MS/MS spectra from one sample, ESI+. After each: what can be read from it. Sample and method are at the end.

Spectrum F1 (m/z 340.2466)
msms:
- [67.055, 8, "C5H7+"]
- [76.040, 100, "C2H6NO2+"]
- [81.070, 23, "C6H9+"]
- [95.086, 24, "C7H11+"]
- [121.101, 12, "C9H13+"]
- [123.116, 10, "C9H15+"]
- [133.100, 8]
- [205.195, 10, "C15H25+"]
- [247.205, 9, "C17H27O+"]
- [265.216, 7, "C17H29O2+"]
Assignment: Tentatively the lipid FA 17:2;O amide of glycine (C19H33NO4, [M+H]+). (p = 0.58). Observed at 19.3 min.

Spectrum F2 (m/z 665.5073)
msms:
- [106.050, 41, "C3H8NO3+"]
- [145.060, 84, "C5H9N2O3+"]
- [249.221, 45, "C17H29O+"]
- [278.246, 78, "C18H32NO+"]
- [306.242, 33, "C19H32NO2+"]
- [393.274, 22, "C22H37N2O4+"]
- [441.207, 23]
- [496.268, 60]
- [497.270, 100]
- [553.333, 34]
Assignment: Likely formula C38H68N2O7 ([M+H]+, ion C38H69N2O7+). Likely class: Carboxylic acids and derivatives. (p = 0.97). Observed at 19.4 min.
Candidates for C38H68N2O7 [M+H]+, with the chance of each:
- CCCCCCC=CCCCCCCCC(=O)OC(C=CCCCCCCC)CCCCCCC(=O)NCC(=O)NC(CO)C(=O)O: 0.43
- other: 0.57

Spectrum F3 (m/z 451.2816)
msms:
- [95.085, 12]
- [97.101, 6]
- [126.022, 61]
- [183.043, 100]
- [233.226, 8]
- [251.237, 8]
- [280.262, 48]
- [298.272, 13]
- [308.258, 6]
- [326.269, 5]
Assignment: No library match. Formula candidates: C21H43N2O6S+ 0.21. Low-mass fragments fit 97.101 C7H13+, 95.085 C7H11+. Observed at 19.4 min.

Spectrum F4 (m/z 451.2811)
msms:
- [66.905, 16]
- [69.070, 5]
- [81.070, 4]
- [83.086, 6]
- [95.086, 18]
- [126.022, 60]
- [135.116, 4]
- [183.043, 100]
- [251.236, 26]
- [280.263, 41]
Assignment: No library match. Formula candidates: C21H43N2O6S+ 0.12. Low-mass fragments fit 95.086 C7H11+, 83.086 C6H11+, 69.070 C5H9+. Observed at 19.8 min.

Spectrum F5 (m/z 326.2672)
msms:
- [81.070, 26, "C6H9+"]
- [83.086, 23, "C6H11+"]
- [95.086, 25, "C7H11+"]
- [97.101, 30, "C7H13+"]
- [98.984, 100]
- [121.101, 23, "C9H13+"]
- [135.116, 23, "C10H15+"]
- [233.225, 53, "C17H29+"]
- [251.236, 25, "C17H31O+"]
- [280.262, 56, "C18H34NO+"]
Assignment: Ion formula C19H36NO3+; adduct and structure open. (p = 1.00). Observed at 19.9 min.

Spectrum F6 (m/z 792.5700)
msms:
- [56.050, 13, "C3H6N+"]
- [57.070, 13, "C4H9+"]
- [69.070, 6, "C5H9+"]
- [81.070, 12, "C6H9+"]
- [83.086, 15, "C6H11+"]
- [95.086, 16, "C7H11+"]
- [104.070, 100, "C4H10NO2+"]
- [109.101, 14, "C8H13+"]
- [123.117, 13, "C9H15+"]
- [591.531, 63]
Assignment: Best ion formula, uncertain: C42H83NO10P+. (p = 0.51). Observed at 20.0 min.

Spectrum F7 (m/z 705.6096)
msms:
- [70.065, 37, "C4H8N+"]
- [95.085, 4]
- [115.086, 100, "C5H11N2O+"]
- [116.070, 4, "C5H10NO2+"]
- [133.097, 4, "C5H13N2O2+"]
- [184.073, 4]
- [291.266, 4]
- [405.346, 18, "C25H45N2O2+"]
- [406.330, 9, "C25H44NO3+"]
- [423.356, 9, "C25H47N2O3+"]
Assignment: Likely formula C43H80N2O5 ([M+H]+, ion C43H81N2O5+). (p = 0.97). Observed at 20.0 min.
Candidates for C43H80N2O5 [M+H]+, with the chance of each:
- CCCCCCCCC=CCCCCCCCC(=O)OC(C=CCCCCCCCC)CCCCCCCCC(=O)NC(CCCN)C(=O)O: 0.17
- CCCCCCCCC=CCCCCCCCC(=O)OC(CCCCCCCC=CCCCCCCCC)CC(=O)NC(CCCN)C(=O)O (in silico): 0.08
- CCCCCCC=CCC=CCCCCCCCCCC(=O)OC(CCCCCCCC)CCCCCCCC(=O)NC(CCCN)C(=O)O: 0.04
- other: 0.71

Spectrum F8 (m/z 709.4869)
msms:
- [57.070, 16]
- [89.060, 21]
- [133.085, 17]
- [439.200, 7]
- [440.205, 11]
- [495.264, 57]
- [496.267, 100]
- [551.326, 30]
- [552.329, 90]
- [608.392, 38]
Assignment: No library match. No confident formula. Low-mass fragments fit 89.060 C4H9O2+, 57.070 C4H9+. Observed at 20.0 min.

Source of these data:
Species: Lutibacter oceani
Acquired on: Q Exactive Plus
Study design: Metabolite extracts of marine bacterial isolates from the Wadden Sea were submitted as reference data for microbeMASST. Each run is a different bacterial isolate, with no treatment comparison.
Preparation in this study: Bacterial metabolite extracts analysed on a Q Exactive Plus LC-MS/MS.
Material: bacterial metabolite extract
Setting: Wadden Sea isolate
Dataset: microbeMASST submission MPI Bremen
MassIVE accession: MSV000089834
